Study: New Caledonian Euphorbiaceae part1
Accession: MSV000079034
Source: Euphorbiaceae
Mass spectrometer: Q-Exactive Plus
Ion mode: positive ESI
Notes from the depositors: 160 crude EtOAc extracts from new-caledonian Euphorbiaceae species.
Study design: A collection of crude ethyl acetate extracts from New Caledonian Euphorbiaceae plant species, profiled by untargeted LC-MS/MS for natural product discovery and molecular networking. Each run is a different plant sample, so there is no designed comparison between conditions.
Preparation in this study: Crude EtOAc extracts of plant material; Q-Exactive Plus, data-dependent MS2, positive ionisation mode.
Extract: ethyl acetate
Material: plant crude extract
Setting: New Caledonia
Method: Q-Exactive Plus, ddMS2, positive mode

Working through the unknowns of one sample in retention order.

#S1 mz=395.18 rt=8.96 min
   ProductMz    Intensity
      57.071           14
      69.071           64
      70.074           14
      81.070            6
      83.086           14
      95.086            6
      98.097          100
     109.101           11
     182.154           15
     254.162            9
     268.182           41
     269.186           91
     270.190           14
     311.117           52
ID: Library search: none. Formula: undetermined. Low-mass fragments fit 109.101 C8H13+, 98.097 C6H12N+, 95.086 C7H11+, 83.086 C6H11+, 81.070 C6H9+, 69.071 C5H9+.

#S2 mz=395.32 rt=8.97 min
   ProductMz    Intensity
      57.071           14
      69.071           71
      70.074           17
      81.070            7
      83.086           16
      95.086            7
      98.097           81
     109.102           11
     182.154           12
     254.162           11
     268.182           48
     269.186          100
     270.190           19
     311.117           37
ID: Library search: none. Formula: undetermined. Low-mass fragments fit 109.102 C8H13+, 98.097 C6H12N+, 95.086 C7H11+, 83.086 C6H11+, 81.070 C6H9+.

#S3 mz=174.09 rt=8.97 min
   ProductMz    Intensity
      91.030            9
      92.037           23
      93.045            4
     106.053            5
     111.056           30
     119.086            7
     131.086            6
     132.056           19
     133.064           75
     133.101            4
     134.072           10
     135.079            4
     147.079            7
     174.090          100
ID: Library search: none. Formula: undetermined. Low-mass fragments fit 134.072 C7H8N3+, 132.056 C7H6N3+, 131.086 C10H11+, 119.086 C9H11+.

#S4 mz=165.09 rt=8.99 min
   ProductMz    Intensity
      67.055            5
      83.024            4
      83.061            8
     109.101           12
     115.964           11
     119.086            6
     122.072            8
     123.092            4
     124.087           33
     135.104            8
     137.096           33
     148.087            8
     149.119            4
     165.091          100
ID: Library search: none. Formula: undetermined. Low-mass fragments fit 148.087 C8H10N3+, 137.096 C9H13O+, 124.087 C6H10N3+, 123.092 C7H11N2+, 119.086 C9H11+, 109.101 C8H13+.

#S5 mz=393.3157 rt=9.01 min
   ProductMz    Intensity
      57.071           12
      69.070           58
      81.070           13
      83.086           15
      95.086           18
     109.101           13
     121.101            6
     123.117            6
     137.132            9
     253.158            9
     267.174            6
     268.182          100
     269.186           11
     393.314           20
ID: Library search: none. Formula: undetermined. Low-mass fragments fit 137.132 C10H17+, 123.117 C9H15+, 109.101 C8H13+, 95.086 C7H11+, 83.086 C6H11+, 81.070 C6H9+, 69.070 C5H9+, 57.071 C4H9+.

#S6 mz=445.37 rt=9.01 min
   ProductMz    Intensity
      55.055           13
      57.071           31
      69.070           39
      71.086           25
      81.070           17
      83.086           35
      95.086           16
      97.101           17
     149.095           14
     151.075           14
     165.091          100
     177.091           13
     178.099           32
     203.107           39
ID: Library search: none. Formula: undetermined. Low-mass fragments fit 97.101 C7H13+, 95.086 C7H11+, 83.086 C6H11+, 81.070 C6H9+, 71.086 C5H11+, 69.070 C5H9+, 55.055 C4H7+.

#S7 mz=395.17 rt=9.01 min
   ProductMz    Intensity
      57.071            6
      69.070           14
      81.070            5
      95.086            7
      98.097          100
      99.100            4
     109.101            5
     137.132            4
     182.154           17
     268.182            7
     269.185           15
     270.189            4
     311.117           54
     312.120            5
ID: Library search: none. Formula: undetermined. Low-mass fragments fit 98.097 C6H12N+, 95.086 C7H11+, 69.070 C5H9+.

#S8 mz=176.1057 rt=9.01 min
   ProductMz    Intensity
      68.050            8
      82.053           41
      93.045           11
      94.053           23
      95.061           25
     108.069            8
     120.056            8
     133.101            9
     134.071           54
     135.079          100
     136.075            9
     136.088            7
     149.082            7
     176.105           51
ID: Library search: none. Formula: undetermined. Low-mass fragments fit 134.071 C7H8N3+, 133.101 C10H13+, 120.056 C6H6N3+, 68.050 C4H6N+.

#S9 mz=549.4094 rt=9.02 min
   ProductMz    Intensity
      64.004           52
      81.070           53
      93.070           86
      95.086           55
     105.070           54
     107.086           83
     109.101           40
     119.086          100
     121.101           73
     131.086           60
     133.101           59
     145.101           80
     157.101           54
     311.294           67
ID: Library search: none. Formula: undetermined. Low-mass fragments fit 157.101 C12H13+, 145.101 C11H13+, 133.101 C10H13+, 131.086 C10H11+, 119.086 C9H11+, 107.086 C8H11+, 95.086 C7H11+, 93.070 C7H9+.

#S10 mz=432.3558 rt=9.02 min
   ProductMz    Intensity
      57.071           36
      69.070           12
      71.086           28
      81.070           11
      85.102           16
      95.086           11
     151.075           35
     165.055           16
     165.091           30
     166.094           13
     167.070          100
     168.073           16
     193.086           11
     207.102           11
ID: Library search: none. Formula: undetermined. Low-mass fragments fit 95.086 C7H11+, 85.102 C6H13+, 81.070 C6H9+, 71.086 C5H11+, 69.070 C5H9+.

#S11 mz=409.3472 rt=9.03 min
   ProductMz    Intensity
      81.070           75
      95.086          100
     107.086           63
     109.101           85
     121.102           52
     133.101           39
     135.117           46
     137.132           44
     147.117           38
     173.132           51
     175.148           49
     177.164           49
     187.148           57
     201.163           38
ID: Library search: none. Formula: undetermined. Low-mass fragments fit 173.132 C13H17+, 147.117 C11H15+, 137.132 C10H17+, 133.101 C10H13+, 109.101 C8H13+, 107.086 C8H11+, 95.086 C7H11+, 81.070 C6H9+.

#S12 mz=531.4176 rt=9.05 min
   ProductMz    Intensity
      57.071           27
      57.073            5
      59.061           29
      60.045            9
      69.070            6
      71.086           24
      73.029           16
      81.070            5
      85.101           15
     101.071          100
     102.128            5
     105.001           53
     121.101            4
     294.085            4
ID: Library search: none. Formula: undetermined. Low-mass fragments fit 101.071 C4H9N2O+, 85.101 C6H13+, 73.029 C3H5O2+, 71.086 C5H11+, 69.070 C5H9+, 60.045 C2H6NO+.

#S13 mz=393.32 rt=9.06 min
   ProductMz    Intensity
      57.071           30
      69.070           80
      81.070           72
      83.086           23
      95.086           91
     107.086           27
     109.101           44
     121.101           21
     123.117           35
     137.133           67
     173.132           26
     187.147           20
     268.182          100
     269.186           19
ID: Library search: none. Formula: undetermined. Low-mass fragments fit 137.133 C10H17+, 123.117 C9H15+, 109.101 C8H13+, 107.086 C8H11+, 95.086 C7H11+, 81.070 C6H9+, 69.070 C5H9+, 57.071 C4H9+.

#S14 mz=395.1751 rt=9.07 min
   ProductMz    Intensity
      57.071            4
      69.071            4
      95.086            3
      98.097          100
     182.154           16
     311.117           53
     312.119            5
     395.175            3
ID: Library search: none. Formula: undetermined. Low-mass fragments fit 98.097 C6H12N+.

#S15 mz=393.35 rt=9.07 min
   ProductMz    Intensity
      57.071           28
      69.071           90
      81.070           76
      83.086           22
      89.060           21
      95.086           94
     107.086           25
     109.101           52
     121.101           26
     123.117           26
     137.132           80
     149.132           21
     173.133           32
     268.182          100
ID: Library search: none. Formula: undetermined. Low-mass fragments fit 173.133 C13H17+, 137.132 C10H17+, 123.117 C9H15+, 109.101 C8H13+, 107.086 C8H11+, 95.086 C7H11+, 81.070 C6H9+, 69.071 C5H9+.
